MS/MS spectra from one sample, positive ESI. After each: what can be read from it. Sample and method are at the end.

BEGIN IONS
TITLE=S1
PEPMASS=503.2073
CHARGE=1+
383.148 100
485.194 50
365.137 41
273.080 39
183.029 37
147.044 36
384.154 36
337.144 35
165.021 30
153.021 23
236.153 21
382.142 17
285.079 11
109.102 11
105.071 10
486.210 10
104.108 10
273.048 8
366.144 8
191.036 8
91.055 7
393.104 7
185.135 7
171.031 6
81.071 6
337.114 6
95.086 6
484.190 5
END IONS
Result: Low-mass fragments fit 95.086 C7H11+, 81.071 C6H9+. It comes off at 303 s.

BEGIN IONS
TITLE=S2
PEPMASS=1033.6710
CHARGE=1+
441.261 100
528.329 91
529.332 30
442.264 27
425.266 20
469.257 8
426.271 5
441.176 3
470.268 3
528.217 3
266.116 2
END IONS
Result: Ion formula C58H94N2NaO12+; adduct and structure open. It comes off at 310 s.

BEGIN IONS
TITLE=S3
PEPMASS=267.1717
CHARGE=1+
98.985 100 H4O4P+
186.112 15
172.097 11
155.047 9 C4H12O4P+
101.060 8
87.045 8
95.086 7 C7H11+
81.071 4
109.101 4 C8H13+
251.200 4
121.103 4
123.117 3
211.135 3
221.190 3
211.114 3
85.065 3
83.086 3
107.086 3
97.102 2
135.119 2
116.996 2
133.066 2
249.131 2
93.071 2
END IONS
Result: Tentatively Tributyl phosphate, CCCCOP(=O)(OCCCC)OCCCC (C12H27O4P, [M+H]+). Likely class: Organic phosphoric acids and derivatives. It comes off at 315 s.
Structure candidates for C12H27O4P [M+H]+, most likely first: Tributyl phosphate, CCCCOP(=O)(OCCCC)OCCCC, p=62%; Triisobutyl phosphate, CC(C)COP(=O)(OCC(C)C)OCC(C)C, p=4%; not listed, p=34%

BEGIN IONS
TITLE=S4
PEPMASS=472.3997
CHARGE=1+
472.400 100 C27H54NO5+ (precursor)
216.159 73 C11H22NO3+
300.290 47 C18H38NO2+
282.279 47 C18H36NO+
198.151 14
301.299 12
217.166 12
283.287 11
109.102 5 C8H13+
454.395 5
95.087 4
270.283 4
81.071 4 C6H9+
93.071 4 C7H9+
252.273 3
89.061 3
264.272 3
133.087 3
87.045 3
315.185 3
208.003 3
83.087 2
220.227 2
372.190 2
204.076 2
178.180 2
END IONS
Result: A weak lead: Cer 27:1;O4, C27H53NO5, [M+H]+. It comes off at 317 s.

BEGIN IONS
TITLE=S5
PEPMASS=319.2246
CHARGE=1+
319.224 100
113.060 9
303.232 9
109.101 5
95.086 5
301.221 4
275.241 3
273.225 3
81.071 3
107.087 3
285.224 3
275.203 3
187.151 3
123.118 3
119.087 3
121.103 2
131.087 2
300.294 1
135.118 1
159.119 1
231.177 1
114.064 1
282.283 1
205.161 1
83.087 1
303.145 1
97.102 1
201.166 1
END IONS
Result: Ion formula probably C18H32NaO3+. It comes off at 326 s.

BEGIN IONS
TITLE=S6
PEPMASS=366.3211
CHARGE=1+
89.060 100
195.123 49 C8H19O5+
133.086 42
349.295 34 C19H41O5+
327.229 29
85.103 18
303.232 12
177.112 12
350.300 10
107.072 9
325.214 8
151.098 5
97.103 4
196.129 4
95.087 4
109.103 4
123.118 4
83.087 4
81.071 4
243.235 4
304.240 3
END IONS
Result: C19H44NO5+; most likely C19H40O5 as [M+NH4]+. No structure assigned. This scan alone may not settle the call. It comes off at 327 s.
Structure candidates for C19H40O5 [M+NH4]+, most likely first: 2-[2-[2-(2-undecoxyethoxy)ethoxy]ethoxy]ethanol, CCCCCCCCCCCOCCOCCOCCOCCO, p=28%; not listed, p=72%

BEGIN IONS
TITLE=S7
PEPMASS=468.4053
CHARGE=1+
468.404 100 C28H54NO4+ (precursor)
212.164 50 C12H22NO2+
300.289 40 C18H38NO2+
282.279 29 C18H36NO+
93.070 10 C7H9+
301.293 9
89.060 8
283.282 7
213.168 7
95.086 7 C7H11+
135.119 6
450.394 5 C28H52NO3+
133.086 5
270.279 5 C17H36NO+
133.103 5
81.071 4
283.175 4
264.273 4
107.086 4 C8H11+
194.157 4
252.273 3
151.114 3
109.103 3
83.087 2
97.103 2
110.098 2
300.258 2
121.103 2
END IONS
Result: Probably Cer 28:2;O3, C28H53NO4, as [M+H]+. It comes off at 329 s.

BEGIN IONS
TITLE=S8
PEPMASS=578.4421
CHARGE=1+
300.290 100 C18H38NO2+
578.441 86 C34H60NO6+ (precursor)
282.279 57 C18H36NO+
301.293 22
283.283 12
322.202 12 C18H28NO4+
270.280 6 C17H36NO+
560.433 6 C34H58NO5+
95.086 6 C7H11+
300.258 5
252.268 5
264.273 5
105.071 5
81.071 5
89.061 3
215.146 3
561.446 3
83.087 3
260.166 2
END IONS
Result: Ion formula probably C34H60NO6+. It comes off at 330 s.

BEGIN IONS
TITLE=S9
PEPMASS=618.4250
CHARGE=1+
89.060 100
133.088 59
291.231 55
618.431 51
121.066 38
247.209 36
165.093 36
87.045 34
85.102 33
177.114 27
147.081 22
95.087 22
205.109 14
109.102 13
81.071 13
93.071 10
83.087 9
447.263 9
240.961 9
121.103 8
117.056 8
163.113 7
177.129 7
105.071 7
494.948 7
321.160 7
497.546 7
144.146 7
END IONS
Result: Low-mass fragments fit 117.056 C5H9O3+, 109.102 C8H13+, 89.060 C4H9O2+. It comes off at 336 s.

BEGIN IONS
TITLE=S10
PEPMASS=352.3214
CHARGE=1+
335.294 100 C22H39O2+
95.086 93 C7H11+
81.070 87 C6H9+
109.101 60 C8H13+
123.117 35 C9H15+
83.086 28 C6H11+
97.102 28 C7H13+
352.324 25 C22H42NO2+ (precursor)
121.103 22
289.258 21
135.119 21
107.086 21 C8H11+
336.297 21
137.132 20 C10H17+
317.284 17 C22H37O+
93.070 15 C7H9+
149.133 15 C11H17+
161.135 13
185.156 13
271.246 13
307.268 13
163.150 12
151.150 11
133.103 11
111.118 11
89.061 10
151.098 10
79.056 10
END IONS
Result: A weak lead: FA 22:3, C22H38O2, [M+NH4]+. It comes off at 338 s.

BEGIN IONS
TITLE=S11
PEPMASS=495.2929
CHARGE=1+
495.292 100 C25H44NaO8+ (precursor)
185.081 37 C9H13O4+
89.060 19 C4H9O2+
133.088 14
167.071 14 C9H11O3+
435.273 11 C23H40NaO6+
139.075 9 C8H11O2+
95.087 6
283.179 6
451.368 4
85.102 3 C6H13+
177.114 3 C8H17O4+
186.086 3
323.151 3
121.066 2 C8H9O+
109.102 2 C8H13+
81.071 2
227.096 2
436.282 2
93.071 2 C7H9+
383.175 2
241.145 2 C13H21O4+
97.102 2 C7H13+
293.684 2
257.250 2
87.045 2
304.365 1
111.118 1
END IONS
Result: Ion formula probably C25H44NaO8+. This scan alone may not settle the call. It comes off at 340 s.

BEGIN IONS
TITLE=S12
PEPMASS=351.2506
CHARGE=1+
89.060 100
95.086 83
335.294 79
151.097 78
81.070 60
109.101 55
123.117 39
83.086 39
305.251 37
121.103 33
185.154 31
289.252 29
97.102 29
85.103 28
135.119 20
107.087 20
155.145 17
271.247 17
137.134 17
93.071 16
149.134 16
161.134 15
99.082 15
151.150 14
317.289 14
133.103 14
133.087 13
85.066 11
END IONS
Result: Low-mass fragments fit 123.117 C9H15+, 109.101 C8H13+, 97.102 C7H13+, 95.086 C7H11+, 89.060 C4H9O2+, 83.086 C6H11+, 81.070 C6H9+. It comes off at 340 s.

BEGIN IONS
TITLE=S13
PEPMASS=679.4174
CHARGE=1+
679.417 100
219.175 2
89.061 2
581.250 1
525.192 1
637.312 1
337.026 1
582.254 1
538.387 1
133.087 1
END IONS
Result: Ion formula C39H60NaO8+; adduct and structure open. This ion alone may not settle the call. It comes off at 341 s.

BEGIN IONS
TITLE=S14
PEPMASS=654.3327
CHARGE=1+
581.243 100 C29H43O8P2+
637.305 77 C33H51O8P2+
525.180 51 C25H35O8P2+
582.246 43
337.023 43 C11H15O8P2+
638.308 36
393.086 26 C15H23O8P2+
526.183 18
469.117 14
147.117 12 C11H15+
83.050 8 C5H7O+
239.047 7 C11H12O4P+
639.314 6
338.027 6
394.090 5
583.248 5
470.120 4
277.221 4
413.062 3
581.111 3
295.232 3
336.986 2
637.150 2
527.199 2
293.216 2
295.114 2
END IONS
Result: Ion formula probably C33H54NO8P2+. The call may need more than this one scan. It comes off at 342 s.
Structure candidates for C33H50O8P2 [M+NH4]+, most likely first: CC(C)(C)c1ccc(OP2(=O)OCC3(CO2)COP(=O)(Oc2ccc(C(C)(C)C)cc2C(C)(C)C)OC3)c(C(C)(C)C)c1, p=30%; not listed, p=70%

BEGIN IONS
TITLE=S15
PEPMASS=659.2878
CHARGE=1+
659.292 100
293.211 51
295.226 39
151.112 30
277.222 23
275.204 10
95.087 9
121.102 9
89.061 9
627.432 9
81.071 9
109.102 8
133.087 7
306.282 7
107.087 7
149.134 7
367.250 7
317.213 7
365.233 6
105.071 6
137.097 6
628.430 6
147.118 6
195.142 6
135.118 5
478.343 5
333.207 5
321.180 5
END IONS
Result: Low-mass fragments fit 151.112 C10H15O+, 137.097 C9H13O+, 135.118 C10H15+. It comes off at 343 s.

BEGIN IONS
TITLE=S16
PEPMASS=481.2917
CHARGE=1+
481.292 100 C28H42NaO5+ (precursor)
355.224 29 C21H32NaO3+
356.228 8
236.128 4
254.140 3
85.077 3
89.060 2
212.168 2
465.477 2
109.103 2
181.125 2
435.280 2
314.311 2
437.310 2
95.087 1
81.071 1 C6H9+
135.118 1
97.103 1
133.087 1
87.045 1
123.118 1
END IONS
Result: C28H42NaO5+; most likely C28H42O5 as [M+Na]+. No structure assigned. Likely class: Prenol lipids. This scan alone may not settle the call. It comes off at 343 s.
Structure candidates for C28H42O5 [M+Na]+, most likely first: Chaxine B, CC(C)C(C)C=CC(C)C1CCC2C(=CC(=O)OC3(C)CCC(O)CC3=O)C(=O)CCC21C, p=29%; CC(C)C(C)C=CC(C)C1CCC2C(=CC(=O)OC3CCC(C)(O)C(=O)C3)C(=O)CCC21C, p=4%; not listed, p=67%

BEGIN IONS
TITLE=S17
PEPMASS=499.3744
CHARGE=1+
254.138 100 C13H20NO4+
236.128 70 C13H18NO3+
190.123 25 C12H16NO+
310.201 20
208.133 18 C12H18NO2+
255.142 17
163.112 12 C11H15O+
237.132 10
218.118 9 C13H16NO2+
181.122 8 C11H17O2+
107.049 6 C7H7O+
162.128 5 C11H16N+
499.376 5 C27H51N2O6+ (precursor)
121.101 5 C9H13+
209.120 4
311.210 4
335.218 4 C15H31N2O6+
440.336 3
173.120 3
191.128 3
198.079 3
209.140 3
95.087 3
191.109 3
145.103 3
85.077 3
109.103 3
124.114 3
END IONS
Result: Ion formula probably C27H51N2O6+. It comes off at 345 s.

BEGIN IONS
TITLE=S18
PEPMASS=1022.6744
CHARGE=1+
86.097 100 C5H12N+
199.180 31 C11H23N2O+
227.175 30 C12H23N2O2+
685.448 24 C32H65N2O13+
201.123 24 C9H17N2O3+
338.233 23 C19H32NO4+
356.243 21
84.045 18 C4H6NO+
441.272 14
328.186 13
102.055 13 C4H8NO2+
229.118 13 C10H17N2O4+
469.327 11
686.452 10
342.202 9
183.113 9 C9H15N2O2+
226.216 9 C14H28NO+
451.316 8
245.186 8 C12H25N2O3+
130.050 8 C5H8NO3+
185.168 7
582.412 7
296.196 6
339.236 6
395.266 6
283.206 6 C20H27O+
1022.669 6 C52H92N7O13+ (precursor)
213.160 6 C11H21N2O2+
END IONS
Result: C52H92N7O13+; most likely C52H91N7O13 as [M+H]+. No structure assigned. Likely class: Peptidomimetics. It comes off at 345 s.
Structure candidates for C52H91N7O13 [M+H]+, most likely first: Surfactin B, CC(C)CCCCCCCCC1CC(=O)NC(CCC(=O)O)C(=O)NC(CC(C)C)C(=O)NC(CC(C)C)C(=O)NC(C(C)C)C(=O)NC(CC(=O)O)C(=O)NC(CC(C)C)C(=O)NC(CC(C)C)C(=O)O1, p=30%; CCC(C)CCCCCCCC1CC(=O)NC(CCC(=O)O)C(=O)NC(CC(C)C)C(=O)NC(CC(C)C)C(=O)NC(C(C)C)C(=O)NC(CC(=O)O)C(=O)NC(CC(C)C)C(=O)NC(CC(C)C)C(=O)O1, p=17%; CCC(C)C1NC(=O)C(CC(C)C)NC(=O)C(CC(=O)O)NC(=O)C(C(C)C)NC(=O)C(CC(C)C)NC(=O)C(CC(C)C)NC(=O)C(CCC(=O)O)NC(=O)CC(CCCCCCCCC(C)C)OC1=O, p=16%; Surfactin, CCCCCCCCCCCC1CC(=O)NC(CCC(=O)O)C(=O)NC(CC(C)C)C(=O)NC(CC(C)C)C(=O)NC(C(C)C)C(=O)NC(CC(=O)O)C(=O)NC(CC(C)C)C(=O)NC(CC(C)C)C(=O)O1, p=9%; not listed, p=28%

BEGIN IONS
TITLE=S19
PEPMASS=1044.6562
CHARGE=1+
1044.656 100 C52H91N7NaO13+ (precursor)
391.267 34 C16H35N6O5+
481.261 19
320.231 17
594.361 11
463.264 10
365.259 10
657.467 10
707.442 8 C31H64N4NaO12+
708.448 7
728.506 6
800.492 4
818.493 4
89.061 3
95.017 3
595.361 3
309.283 3
931.580 3
482.272 3
729.505 3
360.220 2
267.172 2
321.241 2
347.245 2
990.397 2
948.520 2
611.343 2
133.087 2
END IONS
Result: Likely Surfactin B, CC(C)CCCCCCCCC1CC(=O)NC(CCC(=O)O)C(=O)NC(CC(C)C)C(=O)NC(CC(C)C)C(=O)NC(C(C)C)C(=O)NC(CC(=O)O)C(=O)NC(CC(C)C)C(=O)NC(CC(C)C)C(=O)O1 or a close isomer (C52H91N7O13, [M+Na]+). Likely class: Peptidomimetics. It comes off at 345 s.
Structure candidates for C52H91N7O13 [M+Na]+, most likely first: Surfactin B, CC(C)CCCCCCCCC1CC(=O)NC(CCC(=O)O)C(=O)NC(CC(C)C)C(=O)NC(CC(C)C)C(=O)NC(C(C)C)C(=O)NC(CC(=O)O)C(=O)NC(CC(C)C)C(=O)NC(CC(C)C)C(=O)O1, p=26%; CCC(C)C1NC(=O)C(CC(C)C)NC(=O)C(CC(=O)O)NC(=O)C(C(C)C)NC(=O)C(CC(C)C)NC(=O)C(CC(C)C)NC(=O)C(CCC(=O)O)NC(=O)CC(CCCCCCCCC(C)C)OC1=O, p=17%; CCC(C)CCCCCCCC1CC(=O)NC(CCC(=O)O)C(=O)NC(CC(C)C)C(=O)NC(CC(C)C)C(=O)NC(C(C)C)C(=O)NC(CC(=O)O)C(=O)NC(CC(C)C)C(=O)NC(CC(C)C)C(=O)O1, p=11%; Surfactin, CCCCCCCCCCCC1CC(=O)NC(CCC(=O)O)C(=O)NC(CC(C)C)C(=O)NC(CC(C)C)C(=O)NC(C(C)C)C(=O)NC(CC(=O)O)C(=O)NC(CC(C)C)C(=O)NC(CC(C)C)C(=O)O1, p=9%; CCCCCCCCCCCCCC1OC(=O)C(CC(C)C)NC(=O)C(CC(C)C)NC(=O)C(CC(=O)O)NC(=O)C(C(C)C)NC(=O)C(CC(C)C)NC(=O)C(C(C)C)NC(=O)C(CCC(=O)O)NC1=O, p=3%; not listed, p=34%

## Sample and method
Organism: Zea mays
MS platform: Q-Exactive
Method: Q-Exactive LC-MS/MS
Study: 3D-Maize I
MassIVE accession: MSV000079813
